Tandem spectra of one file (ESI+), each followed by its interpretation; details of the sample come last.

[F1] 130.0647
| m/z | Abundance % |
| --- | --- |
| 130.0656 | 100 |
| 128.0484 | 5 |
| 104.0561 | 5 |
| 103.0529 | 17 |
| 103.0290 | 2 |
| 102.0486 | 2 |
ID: Best ion formula, uncertain: C9H8N+. This scan alone may not settle the call. RT 0.7 min.

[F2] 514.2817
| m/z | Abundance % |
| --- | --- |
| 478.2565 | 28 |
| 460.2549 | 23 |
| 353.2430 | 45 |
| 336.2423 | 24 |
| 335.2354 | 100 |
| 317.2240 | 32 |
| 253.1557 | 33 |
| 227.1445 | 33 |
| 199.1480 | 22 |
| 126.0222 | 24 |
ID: Ion formula C26H44NO7S+; adduct and structure open. This scan alone may not settle the call. RT 4.0 min.

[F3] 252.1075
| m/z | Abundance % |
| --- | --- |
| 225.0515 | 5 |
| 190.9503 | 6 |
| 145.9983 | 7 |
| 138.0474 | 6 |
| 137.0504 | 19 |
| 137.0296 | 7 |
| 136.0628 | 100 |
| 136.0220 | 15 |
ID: Tentatively Deoxyadenosine, Nc1ncnc2c1ncn2C1CC(O)C(CO)O1 (C10H13N5O3, [M+H]+). This scan alone may not settle the call. (p = 0.51). RT 0.3 min.
Possible structures for C10H13N5O3 [M+H]+ (probability): 0.51 Deoxyadenosine, Nc1ncnc2c1ncn2C1CC(O)C(CO)O1 | 0.04 5'-deoxyadenosine, CC1OC(n2cnc3c(N)ncnc32)C(O)C1O | 0.03 cordycepin, Nc1ncnc2c1ncn2C1OC(CO)CC1O | 0.42 none of these
Fragment ions: 136.0628 C7H8N2O+•

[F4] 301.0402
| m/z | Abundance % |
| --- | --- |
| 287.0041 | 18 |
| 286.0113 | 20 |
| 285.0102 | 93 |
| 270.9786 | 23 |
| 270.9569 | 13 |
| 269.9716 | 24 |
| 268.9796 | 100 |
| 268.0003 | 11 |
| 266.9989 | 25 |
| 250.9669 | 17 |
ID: Reads as siloxane background ion. (p = 0.95). RT 3.9 min.

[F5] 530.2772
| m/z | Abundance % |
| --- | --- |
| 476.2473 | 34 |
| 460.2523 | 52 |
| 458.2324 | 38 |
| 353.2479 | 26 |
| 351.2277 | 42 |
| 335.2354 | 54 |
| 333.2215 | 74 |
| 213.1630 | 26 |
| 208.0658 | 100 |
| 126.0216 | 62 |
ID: Ion C26H44NO8S+, likely [M+H]+ of C26H43NO8S; structure open. Likely class: Steroids and steroid derivatives. This scan alone may not settle the call. (p = 0.90). RT 3.9 min.
Fragment ions: 476.2473 C26H38NO5S+ | 458.2324 C23H38O7S+• | 353.2479 C24H33O2+ | 335.2354 C24H31O+ | 333.2215 C24H29O+ | 213.1630 C16H21+ | 126.0216 C2H8NO3S+

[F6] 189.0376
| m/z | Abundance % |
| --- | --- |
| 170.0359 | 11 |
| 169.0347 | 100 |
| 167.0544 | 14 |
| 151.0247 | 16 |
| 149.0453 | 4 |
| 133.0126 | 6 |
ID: Best ion formula, uncertain: C5H10NaO6+. Another ion of the same compound would help confirm this. Some main peaks are unassigned, so the spectrum may be mixed. RT 3.1 min.

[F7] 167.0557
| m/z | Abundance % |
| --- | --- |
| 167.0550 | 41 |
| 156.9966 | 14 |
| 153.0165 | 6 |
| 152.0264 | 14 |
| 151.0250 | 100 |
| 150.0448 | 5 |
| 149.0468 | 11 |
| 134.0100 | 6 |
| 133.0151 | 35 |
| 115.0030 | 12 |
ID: Best ion formula, uncertain: C5H11O6+. This scan alone may not settle the call. RT 3.1 min.

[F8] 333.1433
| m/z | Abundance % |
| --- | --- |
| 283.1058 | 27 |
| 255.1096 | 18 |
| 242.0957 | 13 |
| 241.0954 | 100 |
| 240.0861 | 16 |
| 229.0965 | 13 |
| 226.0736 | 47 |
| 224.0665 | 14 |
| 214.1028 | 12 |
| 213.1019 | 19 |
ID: Ion C17H21N2O5+, likely [M+H]+ of C17H20N2O5; structure open. (p = 0.89). RT 3.7 min.
Fragment ions: 283.1058 C16H15N2O3+ | 255.1096 C12H17NO5+• | 241.0954 C11H15NO5+• | 240.0861 C11H14NO5+ | 229.0965 C13H13N2O2+ | 226.0736 C13H10N2O2+• | 224.0665 C11H12O5+• | 213.1019 C13H13N2O+

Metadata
Source given for the study: animalia
Acquired on: maXis
Preparation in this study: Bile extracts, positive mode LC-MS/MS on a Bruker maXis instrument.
Method: positive mode LC-MS/MS, maXis
Material: bile
Dataset: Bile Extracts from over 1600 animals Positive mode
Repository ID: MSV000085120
